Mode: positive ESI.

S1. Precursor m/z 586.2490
93.034 6 C6H5O+
121.065 4
149.059 14 C9H9O2+
153.091 6 C9H13O2+
161.059 5 C10H9O2+
177.054 20 C10H9O3+
181.086 19 C10H13O3+
191.070 9 C11H11O3+
193.086 6 C11H13O3+
209.080 100 C11H13O4+
-> Tentatively Citrusin B, COc1cc(C(O)C(CO)Oc2c(OC)cc(C=CCO)cc2OC)ccc1OC1OC(CO)C(O)C(O)C1O or a related isomer (C27H36O13, [M+NH4]+). Estimated probability 0.52. Elutes at 4.1 min.
Ranked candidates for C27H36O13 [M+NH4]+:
- 0.30 Citrusin B, COc1cc(C(O)C(CO)Oc2c(OC)cc(C=CCO)cc2OC)ccc1OC1OC(CO)C(O)C(O)C1O
- 0.11 Guaiacylglycerol beta-sinapyl ether 7-O-glucoside, COc1cc(C(OC2OC(CO)C(O)C(O)C2O)C(CO)Oc2c(OC)cc(C=CCO)cc2OC)ccc1O
- 0.03 COc1cc(C(O)C(CO)Oc2c(OC)cc(C=CCOC3OC(CO)C(O)C(O)C3O)cc2OC)ccc1O
- 0.56 something else

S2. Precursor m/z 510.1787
93.034 6 C6H5O+
119.049 4
121.065 4 C8H9O+
125.060 2
137.060 2
147.044 2
149.060 16 C9H9O2+
151.075 4 C9H11O2+
153.091 7 C9H13O2+
161.059 6 C10H9O2+
167.070 8 C9H11O3+
177.055 20 C10H9O3+
179.070 6 C10H11O3+
181.086 21 C10H13O3+
187.075 7 C12H11O2+
191.069 6 C11H11O3+
192.078 2
193.031 4
205.086 10 C12H13O3+
209.081 100 C11H13O4+
235.097 3
339.122 3
-> Tentative composition C24H32NO9S+. This scan alone may not settle the call. Estimated probability 0.77. Elutes at 4.1 min.

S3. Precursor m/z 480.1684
91.055 6 C7H7+
105.034 11 C7H5O+
119.049 45 C8H7O+
137.060 100 C8H9O2+
147.044 38 C9H7O2+
149.059 12 C9H9O2+
151.075 66 C9H11O2+
161.059 42 C10H9O2+
162.067 15 C10H10O2+•
165.055 8 C9H9O3+
175.075 34 C11H11O2+
179.070 83 C10H11O3+
187.075 20 C12H11O2+
193.032 13 C10H9O2S+
193.086 14 C11H13O3+
205.086 39 C12H13O3+
279.101 8 C18H15O3+
291.101 6
309.112 32 C19H17O4+
311.127 12 C19H19O4+
329.137 6 C19H21O5+
341.138 11 C20H21O5+
-> Tentative composition C23H30NO8S+. Estimated probability 0.79. Elutes at 4.1 min.

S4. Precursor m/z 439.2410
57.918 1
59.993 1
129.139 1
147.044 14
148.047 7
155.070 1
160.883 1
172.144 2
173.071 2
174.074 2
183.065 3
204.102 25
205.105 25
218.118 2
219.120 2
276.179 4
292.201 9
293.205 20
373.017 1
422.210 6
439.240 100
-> Tentatively Dicoumaroyl Spermidine, O=C(C=Cc1ccc(O)cc1)NCCCCNCCCNC(=O)C=Cc1ccc(O)cc1 (C25H31N3O4, [M+H]+). The selected precursor is its M+1 isotope peak. Estimated probability 0.62. Elutes at 4.1 min.

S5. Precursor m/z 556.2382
85.029 10 C4H5O2+
105.034 8 C7H5O+
119.049 23 C8H7O+
127.039 8 C6H7O3+
131.049 22 C9H7O+
137.060 100 C8H9O2+
147.043 18 C9H7O2+
151.075 33 C9H11O2+
161.060 49 C10H9O2+
163.075 81 C10H11O2+
175.075 41 C11H11O2+
177.091 8 C11H13O2+
179.070 57 C10H11O3+
187.075 21 C12H11O2+
193.087 13 C11H13O3+
209.081 15 C11H13O4+
217.086 10 C13H13O3+
279.102 9 C18H15O3+
291.102 9 C19H15O3+
309.112 45
311.126 33
341.136 21
-> Tentatively COc1cc(C(OC2OC(CO)C(O)C(O)C2O)C(CO)Oc2ccc(C=CCO)cc2OC)ccc1O or a related isomer (C26H34O12, [M+NH4]+). Estimated probability 0.53. Elutes at 4.1 min.
Ranked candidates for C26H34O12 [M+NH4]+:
- 0.30 Citrusin A, COc1cc(C=CCO)ccc1OC(CO)C(O)c1ccc(OC2OC(CO)C(O)C(O)C2O)c(OC)c1
- 0.13 COc1ccc(C(OC2OC(CO)C(O)C(O)C2O)C(CO)Oc2ccc(C=CCO)cc2OC)cc1O
- 0.11 COc1cc(C(OC2OC(CO)C(O)C(O)C2O)C(CO)Oc2ccc(C=CCO)cc2OC)ccc1O
- 0.07 COc1cc(C(O)C(CO)Oc2ccc(C=CCOC3OC(CO)C(O)C(O)C3O)cc2OC)ccc1O
- 0.07 COc1cc(C(O)C(COC2OC(CO)C(O)C(O)C2O)Oc2ccc(C=CCO)cc2OC)ccc1O
- 0.32 something else

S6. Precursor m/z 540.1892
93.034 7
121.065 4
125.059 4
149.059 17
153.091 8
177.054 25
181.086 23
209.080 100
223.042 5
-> Fragments with one fitting formula: 93.034 C6H5O+. Candidate ion formulas, none certain: C28H30NO10+ (97% of fragment height). Elutes at 4.2 min.

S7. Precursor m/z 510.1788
93.034 6 C6H5O+
119.049 5 C8H7O+
121.065 4
125.060 4
147.043 4
149.059 17 C9H9O2+
151.075 6 C9H11O2+
153.091 7 C9H13O2+
161.059 6 C10H9O2+
167.070 12 C9H11O3+
177.054 22 C10H9O3+
179.070 11 C10H11O3+
181.086 22 C10H13O3+
187.075 6 C12H11O2+
191.070 8 C11H11O3+
192.078 3
193.031 4
205.085 18 C12H13O3+
209.080 100 C11H13O4+
223.042 3
339.122 3
348.133 21
-> Tentative composition C24H32NO9S+. Estimated probability 0.79. Elutes at 4.0 min.

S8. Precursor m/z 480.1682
91.055 7 C7H7+
105.034 11 C7H5O+
119.049 36 C8H7O+
137.060 100 C8H9O2+
147.044 34 C9H7O2+
149.060 9 C9H9O2+
151.075 63 C9H11O2+
161.059 49 C10H9O2+
162.067 10
175.075 30 C11H11O2+
179.070 63 C10H11O3+
187.075 16 C12H11O2+
193.032 7 C10H9O2S+
193.086 10 C11H13O3+
205.085 30 C12H13O3+
209.080 27 C11H13O4+
279.102 10 C18H15O3+
309.111 29 C19H17O4+
311.127 15 C19H19O4+
337.057 7
337.092 8 C16H17O8+
341.136 9
-> Tentative composition C23H30NO8S+. Estimated probability 0.79. Elutes at 4.2 min.

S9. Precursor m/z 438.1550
72.081 3
129.138 2
147.044 34 C9H7O2+
172.144 2
173.071 2
204.102 100 C12H14NO2+
218.117 9 C13H16NO2+
221.128 4
274.190 2
275.175 12
292.201 80
318.181 3
420.227 4
421.210 5
-> Tentative composition C24H24NO7+. This ion alone may not settle the call. Estimated probability 0.58. Elutes at 4.1 min.

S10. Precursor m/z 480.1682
91.055 7 C7H7+
105.034 12 C7H5O+
119.049 46 C8H7O+
133.064 6 C9H9O+
137.060 100 C8H9O2+
147.044 36 C9H7O2+
149.059 15 C9H9O2+
151.075 65 C9H11O2+
161.059 40 C10H9O2+
162.067 17 C10H10O2+•
165.055 9 C9H9O3+
175.075 32 C11H11O2+
179.070 80 C10H11O3+
187.075 18 C12H11O2+
193.031 12 C10H9O2S+
193.086 13 C11H13O3+
205.086 39 C12H13O3+
279.101 9 C18H15O3+
291.101 7
309.111 32 C19H17O4+
311.128 10 C19H19O4+
341.138 8 C20H21O5+
-> Tentative composition C23H30NO8S+. Estimated probability 0.79. Elutes at 4.0 min.

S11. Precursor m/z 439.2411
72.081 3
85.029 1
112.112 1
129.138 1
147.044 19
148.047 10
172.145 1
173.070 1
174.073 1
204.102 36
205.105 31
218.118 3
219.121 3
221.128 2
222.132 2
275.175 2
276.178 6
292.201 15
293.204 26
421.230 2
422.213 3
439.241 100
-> Tentatively Dicoumaroyl Spermidine, O=C(C=Cc1ccc(O)cc1)NCCCCNCCCNC(=O)C=Cc1ccc(O)cc1 or a related isomer (C25H31N3O4, [M+H]+). The selected precursor is its M+1 isotope peak. Estimated probability 0.55. Elutes at 4.1 min.

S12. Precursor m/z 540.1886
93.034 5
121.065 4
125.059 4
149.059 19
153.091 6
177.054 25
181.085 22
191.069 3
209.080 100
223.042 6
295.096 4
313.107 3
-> Fragments with one fitting formula: 93.034 C6H5O+. Candidate ion formulas, none certain: C28H30NO10+ (82% of fragment height); C25H34NO10S+ (82% of fragment height). Elutes at 4.0 min.

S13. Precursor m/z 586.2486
93.034 4
121.065 2
125.060 3
149.059 12 C9H9O2+
153.091 6 C9H13O2+
161.059 6 C10H9O2+
177.054 17 C10H9O3+
181.086 17 C10H13O3+
191.070 10 C11H11O3+
193.086 5 C11H13O3+
209.080 100 C11H13O4+
-> Tentatively Citrusin B, COc1cc(C(O)C(CO)Oc2c(OC)cc(C=CCO)cc2OC)ccc1OC1OC(CO)C(O)C(O)C1O or a related isomer (C27H36O13, [M+NH4]+). Estimated probability 0.52. Elutes at 4.2 min.
Ranked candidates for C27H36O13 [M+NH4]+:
- 0.30 Citrusin B, COc1cc(C(O)C(CO)Oc2c(OC)cc(C=CCO)cc2OC)ccc1OC1OC(CO)C(O)C(O)C1O
- 0.11 Guaiacylglycerol beta-sinapyl ether 7-O-glucoside, COc1cc(C(OC2OC(CO)C(O)C(O)C2O)C(CO)Oc2c(OC)cc(C=CCO)cc2OC)ccc1O
- 0.03 COc1cc(C(O)C(CO)Oc2c(OC)cc(C=CCOC3OC(CO)C(O)C(O)C3O)cc2OC)ccc1O
- 0.56 something else

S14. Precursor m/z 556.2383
119.049 24 C8H7O+
131.049 12 C9H7O+
137.060 100 C8H9O2+
147.044 19 C9H7O2+
149.059 12 C9H9O2+
151.075 37 C9H11O2+
161.060 43 C10H9O2+
162.067 8
163.075 19 C10H11O2+
165.055 6 C9H9O3+
175.075 38 C11H11O2+
179.070 58 C10H11O3+
187.075 20 C12H11O2+
193.086 15 C11H13O3+
205.086 36 C12H13O3+
235.096 7 C13H15O4+
279.101 12 C18H15O3+
291.103 7 C19H15O3+
309.111 31
311.128 18
329.139 8 C19H21O5+
341.139 11
-> Tentatively COc1cc(C(OC2OC(CO)C(O)C(O)C2O)C(CO)Oc2ccc(C=CCO)cc2OC)ccc1O or a related isomer (C26H34O12, [M+NH4]+). Estimated probability 0.53. Elutes at 4.1 min.
Ranked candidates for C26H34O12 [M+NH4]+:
- 0.30 Citrusin A, COc1cc(C=CCO)ccc1OC(CO)C(O)c1ccc(OC2OC(CO)C(O)C(O)C2O)c(OC)c1
- 0.13 COc1ccc(C(OC2OC(CO)C(O)C(O)C2O)C(CO)Oc2ccc(C=CCO)cc2OC)cc1O
- 0.11 COc1cc(C(OC2OC(CO)C(O)C(O)C2O)C(CO)Oc2ccc(C=CCO)cc2OC)ccc1O
- 0.07 COc1cc(C(O)C(CO)Oc2ccc(C=CCOC3OC(CO)C(O)C(O)C3O)cc2OC)ccc1O
- 0.07 COc1cc(C(O)C(COC2OC(CO)C(O)C(O)C2O)Oc2ccc(C=CCO)cc2OC)ccc1O
- 0.32 something else

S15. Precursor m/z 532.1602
101.907 6
202.060 27 C10H11NaO3+•
232.070 100 C11H13NaO4+•
233.078 9 C11H14NaO4+
247.955 6
411.141 8
532.161 60 C24H31NNaO9S+ (precursor)
-> Ion C24H31NNaO9S+, likely [M+Na]+ of C24H31NO9S; structure open. This scan alone may not settle the call. Estimated probability 0.86. Elutes at 4.0 min.
Ranked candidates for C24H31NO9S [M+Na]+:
- 0.17 COc1cc(C(SCC(N)C(=O)O)C(CO)Oc2c(OC)cc(C=CCO)cc2OC)ccc1O (in silico)
- 0.83 something else

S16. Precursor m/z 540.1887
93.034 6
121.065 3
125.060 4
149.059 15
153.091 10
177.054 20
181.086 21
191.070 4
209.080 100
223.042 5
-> Fragments with one fitting formula: 93.034 C6H5O+. Candidate ion formulas, none certain: C28H30NO10+ (94% of fragment height). Elutes at 4.1 min.

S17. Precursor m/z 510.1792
93.034 5 C6H5O+
119.049 2
121.065 3
125.060 3
149.060 14 C9H9O2+
151.075 4
153.091 7 C9H13O2+
161.059 2
167.070 6 C9H11O3+
177.054 18 C10H9O3+
179.070 4
181.085 20 C10H13O3+
187.075 4 C12H11O2+
191.070 3
193.032 4
205.087 6 C12H13O3+
209.080 100 C11H13O4+
348.133 15
-> Tentative composition C24H32NO9S+. Estimated probability 0.79. Elutes at 4.1 min.

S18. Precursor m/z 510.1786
93.034 3
119.049 4
121.065 5 C8H9O+
149.060 12 C9H9O2+
151.075 8 C9H11O2+
153.091 6 C9H13O2+
161.059 4
167.070 11 C9H11O3+
175.076 2
177.054 23 C10H9O3+
179.070 9 C10H11O3+
181.086 19 C10H13O3+
187.075 7 C12H11O2+
191.070 8 C11H11O3+
192.078 2
193.032 3
205.086 19 C12H13O3+
209.080 100 C11H13O4+
235.096 4 C13H15O4+
339.122 5 C20H19O5+
-> Tentative composition C24H32NO9S+. Estimated probability 0.79. Elutes at 4.1 min.

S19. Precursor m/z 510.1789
93.034 5 C6H5O+
121.065 3
125.060 3
145.961 2
149.060 18 C9H9O2+
151.075 4
153.091 6 C9H13O2+
167.070 4 C9H11O3+
177.054 21 C10H9O3+
181.086 23 C10H13O3+
191.068 3
193.031 5 C10H9O2S+
205.086 4 C12H13O3+
209.081 100 C11H13O4+
229.113 3
-> Tentative composition C24H32NO9S+. Estimated probability 0.79. Elutes at 4.1 min.

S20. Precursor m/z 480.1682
91.055 16 C7H7+
119.049 47 C8H7O+
137.059 100 C8H9O2+
140.071 12 C7H10NO2+
147.044 31 C9H7O2+
149.060 14 C9H9O2+
151.075 71 C9H11O2+
161.060 43 C10H9O2+
162.067 15 C10H10O2+•
165.055 11 C9H9O3+
175.075 35 C11H11O2+
179.070 76 C10H11O3+
187.075 20 C12H11O2+
193.032 10 C10H9O2S+
193.084 11
205.086 30 C12H13O3+
209.080 12 C11H13O4+
279.102 11 C18H15O3+
291.099 9
309.111 34 C19H17O4+
311.128 15 C19H19O4+
341.137 19 C20H21O5+
-> Ion C23H30NO8S+, likely [M+H]+ of C23H29NO8S; structure open. Estimated probability 0.78. Elutes at 4.1 min.
Ranked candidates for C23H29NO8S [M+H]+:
- 0.16 COc1cc(C(SCC(N)C(=O)O)C(CO)Oc2ccc(C=CCO)cc2OC)ccc1O (in silico)
- 0.84 something else

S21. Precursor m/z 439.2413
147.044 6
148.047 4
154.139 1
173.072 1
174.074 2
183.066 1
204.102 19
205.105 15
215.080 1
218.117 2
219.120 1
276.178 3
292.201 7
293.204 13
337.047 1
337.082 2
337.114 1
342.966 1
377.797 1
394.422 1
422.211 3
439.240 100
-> Tentatively Dicoumaroyl Spermidine, O=C(C=Cc1ccc(O)cc1)NCCCCNCCCNC(=O)C=Cc1ccc(O)cc1 (C25H31N3O4, [M+H]+). The selected precursor is its M+1 isotope peak. Estimated probability 0.67. Elutes at 4.1 min.

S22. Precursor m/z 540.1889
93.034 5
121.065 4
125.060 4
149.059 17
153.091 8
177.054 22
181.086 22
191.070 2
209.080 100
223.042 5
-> Fragments with one fitting formula: 93.034 C6H5O+. Candidate ion formulas, none certain: C25H34NO10S+ (100% of fragment height); C28H30NO10+ (100% of fragment height). Elutes at 4.1 min.

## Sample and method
Organism: Capparis spinosa
Mass spectrometer: Orbitrap Fusion
Study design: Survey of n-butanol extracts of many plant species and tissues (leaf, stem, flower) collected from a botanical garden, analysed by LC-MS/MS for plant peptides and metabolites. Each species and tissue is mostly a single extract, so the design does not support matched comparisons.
Setting: botanical garden, adult live plants
Material: stem
Dataset: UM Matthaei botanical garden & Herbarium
Keywords: Plant peptides
